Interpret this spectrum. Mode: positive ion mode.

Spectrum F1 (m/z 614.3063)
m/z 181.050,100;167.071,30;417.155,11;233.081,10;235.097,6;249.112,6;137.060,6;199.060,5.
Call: Tentative composition C26H48NO15+. This scan alone may not settle the call. Eluted at 122 s.
Peak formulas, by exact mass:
137.060 C8H9O2+
167.071 C9H11O3+
181.050 C9H9O4+
199.060 C9H11O5+
233.081 C13H13O4+
235.097 C13H15O4+
249.112 C14H17O4+

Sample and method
Sample origin: Homo sapiens
MS platform: Q Exactive
Method: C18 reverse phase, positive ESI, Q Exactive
Time: day 3
Extract: ethanol-water (9:1)
Material: colostrum
Accession: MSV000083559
